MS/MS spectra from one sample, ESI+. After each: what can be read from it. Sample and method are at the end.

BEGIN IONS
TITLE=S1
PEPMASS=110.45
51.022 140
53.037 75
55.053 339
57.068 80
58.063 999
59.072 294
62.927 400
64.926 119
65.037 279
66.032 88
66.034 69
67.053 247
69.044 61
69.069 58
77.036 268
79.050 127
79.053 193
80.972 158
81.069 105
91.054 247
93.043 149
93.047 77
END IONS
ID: No confident formula. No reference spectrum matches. RT 1157 s.

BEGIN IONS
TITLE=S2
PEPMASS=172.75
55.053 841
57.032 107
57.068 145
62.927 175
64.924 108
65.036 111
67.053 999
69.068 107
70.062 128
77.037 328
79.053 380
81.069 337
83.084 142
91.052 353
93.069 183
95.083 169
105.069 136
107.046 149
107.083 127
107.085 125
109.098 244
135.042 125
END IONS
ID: No confident formula. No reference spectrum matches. RT 1155 s.

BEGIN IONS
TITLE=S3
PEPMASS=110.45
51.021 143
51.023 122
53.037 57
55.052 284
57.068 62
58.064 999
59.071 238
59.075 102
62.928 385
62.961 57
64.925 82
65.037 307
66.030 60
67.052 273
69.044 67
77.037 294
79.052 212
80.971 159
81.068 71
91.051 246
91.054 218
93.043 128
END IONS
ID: No confident formula. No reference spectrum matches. RT 1153 s.

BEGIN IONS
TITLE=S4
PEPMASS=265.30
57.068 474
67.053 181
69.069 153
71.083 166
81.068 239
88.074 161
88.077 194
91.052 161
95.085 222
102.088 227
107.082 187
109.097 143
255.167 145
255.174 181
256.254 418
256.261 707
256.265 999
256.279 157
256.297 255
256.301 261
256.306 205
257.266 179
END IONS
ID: No confident formula. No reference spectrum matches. RT 1153 s.

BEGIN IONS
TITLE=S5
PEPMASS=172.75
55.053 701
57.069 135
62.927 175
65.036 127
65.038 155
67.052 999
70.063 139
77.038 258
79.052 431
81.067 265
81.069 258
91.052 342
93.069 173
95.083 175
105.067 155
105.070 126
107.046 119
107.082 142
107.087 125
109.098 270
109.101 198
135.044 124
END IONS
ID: No confident formula. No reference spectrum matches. RT 1153 s.

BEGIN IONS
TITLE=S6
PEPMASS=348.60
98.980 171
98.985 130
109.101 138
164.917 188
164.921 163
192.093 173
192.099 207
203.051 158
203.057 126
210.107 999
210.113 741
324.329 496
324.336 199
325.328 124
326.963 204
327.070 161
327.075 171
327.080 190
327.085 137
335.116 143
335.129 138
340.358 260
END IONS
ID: Small ions: 109.101 C8H13+. No confident formula. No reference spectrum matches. RT 1154 s.

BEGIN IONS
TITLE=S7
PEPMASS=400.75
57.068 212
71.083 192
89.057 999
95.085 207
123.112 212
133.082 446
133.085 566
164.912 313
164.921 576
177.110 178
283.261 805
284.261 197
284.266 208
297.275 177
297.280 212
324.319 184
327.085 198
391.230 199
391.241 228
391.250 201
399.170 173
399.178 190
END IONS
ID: Small ions: 95.085 C7H11+. No confident formula. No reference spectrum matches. RT 1154 s.

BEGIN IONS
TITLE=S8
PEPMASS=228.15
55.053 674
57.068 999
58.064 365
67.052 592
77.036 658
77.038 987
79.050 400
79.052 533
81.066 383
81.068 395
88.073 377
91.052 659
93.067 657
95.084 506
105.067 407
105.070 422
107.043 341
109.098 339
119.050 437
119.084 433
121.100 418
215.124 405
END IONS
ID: Small ions: 105.070 C8H9+, 77.038 C6H5+. No confident formula. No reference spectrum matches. RT 1155 s.

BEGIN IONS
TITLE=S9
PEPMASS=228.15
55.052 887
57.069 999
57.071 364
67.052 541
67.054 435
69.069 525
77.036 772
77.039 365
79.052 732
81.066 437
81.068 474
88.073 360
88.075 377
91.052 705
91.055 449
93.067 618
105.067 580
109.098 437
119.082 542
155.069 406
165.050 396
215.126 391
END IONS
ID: Small ions: 67.054 C5H7+. No confident formula. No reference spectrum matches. RT 1155 s.

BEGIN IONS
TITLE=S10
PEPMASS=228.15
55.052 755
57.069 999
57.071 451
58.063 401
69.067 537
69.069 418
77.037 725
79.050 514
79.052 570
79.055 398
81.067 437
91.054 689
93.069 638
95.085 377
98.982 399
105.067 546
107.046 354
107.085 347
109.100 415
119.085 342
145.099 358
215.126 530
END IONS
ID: Small ions: 107.085 C8H11+, 95.085 C7H11+, 91.054 C7H7+, 79.055 C6H7+. Possible markers: 91.054 (benzyl or tropylium). No confident formula. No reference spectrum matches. RT 1157 s.

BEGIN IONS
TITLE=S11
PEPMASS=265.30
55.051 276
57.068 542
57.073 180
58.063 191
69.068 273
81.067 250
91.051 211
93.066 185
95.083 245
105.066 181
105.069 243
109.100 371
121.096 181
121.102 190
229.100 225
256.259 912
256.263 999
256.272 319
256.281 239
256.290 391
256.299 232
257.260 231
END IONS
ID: No confident formula. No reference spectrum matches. RT 1157 s.

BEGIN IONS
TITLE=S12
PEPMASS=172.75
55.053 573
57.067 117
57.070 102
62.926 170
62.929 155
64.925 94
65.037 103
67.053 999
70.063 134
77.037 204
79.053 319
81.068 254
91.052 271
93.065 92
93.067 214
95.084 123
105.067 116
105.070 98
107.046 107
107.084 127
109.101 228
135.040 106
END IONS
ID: No confident formula. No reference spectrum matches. RT 1155 s.

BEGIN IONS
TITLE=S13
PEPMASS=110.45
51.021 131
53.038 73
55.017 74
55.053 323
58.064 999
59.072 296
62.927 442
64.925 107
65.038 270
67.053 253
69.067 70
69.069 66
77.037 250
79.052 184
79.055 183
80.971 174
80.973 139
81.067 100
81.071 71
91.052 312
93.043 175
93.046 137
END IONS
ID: No confident formula. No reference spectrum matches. RT 1155 s.

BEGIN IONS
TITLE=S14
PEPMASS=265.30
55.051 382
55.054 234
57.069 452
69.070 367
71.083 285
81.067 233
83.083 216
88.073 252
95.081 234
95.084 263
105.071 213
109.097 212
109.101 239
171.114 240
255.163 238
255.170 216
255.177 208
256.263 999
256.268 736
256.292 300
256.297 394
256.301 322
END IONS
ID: Small ions: 55.054 C4H7+. No confident formula. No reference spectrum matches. RT 1155 s.

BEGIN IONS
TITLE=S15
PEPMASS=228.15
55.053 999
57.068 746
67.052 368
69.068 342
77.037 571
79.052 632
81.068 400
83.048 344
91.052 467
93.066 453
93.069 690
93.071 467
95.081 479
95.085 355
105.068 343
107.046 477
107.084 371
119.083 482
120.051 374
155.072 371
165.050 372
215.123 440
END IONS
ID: Small ions: 95.085 C7H11+. No confident formula. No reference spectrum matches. RT 1154 s.

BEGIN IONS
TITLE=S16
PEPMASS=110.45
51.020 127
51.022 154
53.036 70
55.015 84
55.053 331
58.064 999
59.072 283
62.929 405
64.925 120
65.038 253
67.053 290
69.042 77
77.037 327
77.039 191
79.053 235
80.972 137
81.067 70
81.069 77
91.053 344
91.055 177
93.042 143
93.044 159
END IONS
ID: No confident formula. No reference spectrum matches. RT 1157 s.

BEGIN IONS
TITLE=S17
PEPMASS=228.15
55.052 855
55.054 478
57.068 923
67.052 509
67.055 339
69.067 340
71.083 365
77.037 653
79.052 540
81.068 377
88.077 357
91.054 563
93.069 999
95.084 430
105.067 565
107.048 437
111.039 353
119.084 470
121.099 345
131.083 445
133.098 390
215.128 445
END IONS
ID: Small ions: 91.054 C7H7+, 55.054 C4H7+. Possible markers: 91.054 (benzyl or tropylium). No confident formula. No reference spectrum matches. RT 1156 s.

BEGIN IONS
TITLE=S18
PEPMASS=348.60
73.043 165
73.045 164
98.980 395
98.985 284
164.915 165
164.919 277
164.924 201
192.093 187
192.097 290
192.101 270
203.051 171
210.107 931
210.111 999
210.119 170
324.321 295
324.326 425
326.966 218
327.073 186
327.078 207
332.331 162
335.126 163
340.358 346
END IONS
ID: No confident formula. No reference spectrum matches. RT 1154 s.

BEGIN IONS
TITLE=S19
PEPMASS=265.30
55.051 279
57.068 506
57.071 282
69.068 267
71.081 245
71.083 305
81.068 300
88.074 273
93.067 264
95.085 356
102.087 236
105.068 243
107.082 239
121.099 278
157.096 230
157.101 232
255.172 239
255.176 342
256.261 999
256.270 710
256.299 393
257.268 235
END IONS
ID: No confident formula. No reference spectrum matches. RT 1153 s.

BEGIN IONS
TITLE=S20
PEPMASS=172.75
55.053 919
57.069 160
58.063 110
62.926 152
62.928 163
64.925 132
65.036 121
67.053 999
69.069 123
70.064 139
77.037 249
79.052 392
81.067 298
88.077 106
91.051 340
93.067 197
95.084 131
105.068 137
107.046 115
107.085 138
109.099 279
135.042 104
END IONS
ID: No confident formula. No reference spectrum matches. RT 1154 s.

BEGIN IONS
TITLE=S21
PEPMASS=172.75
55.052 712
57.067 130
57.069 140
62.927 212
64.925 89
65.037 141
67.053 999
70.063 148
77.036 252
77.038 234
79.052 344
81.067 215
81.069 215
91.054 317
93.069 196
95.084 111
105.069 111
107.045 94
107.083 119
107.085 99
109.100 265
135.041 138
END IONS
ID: No confident formula. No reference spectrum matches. RT 1157 s.

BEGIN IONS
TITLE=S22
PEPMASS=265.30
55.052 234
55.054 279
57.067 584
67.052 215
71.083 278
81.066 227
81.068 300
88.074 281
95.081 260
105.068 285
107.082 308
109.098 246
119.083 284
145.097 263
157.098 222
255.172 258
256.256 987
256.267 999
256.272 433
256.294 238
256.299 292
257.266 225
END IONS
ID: Small ions: 55.054 C4H7+. No confident formula. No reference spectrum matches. RT 1154 s.

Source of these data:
Species named by the depositors: Water
Study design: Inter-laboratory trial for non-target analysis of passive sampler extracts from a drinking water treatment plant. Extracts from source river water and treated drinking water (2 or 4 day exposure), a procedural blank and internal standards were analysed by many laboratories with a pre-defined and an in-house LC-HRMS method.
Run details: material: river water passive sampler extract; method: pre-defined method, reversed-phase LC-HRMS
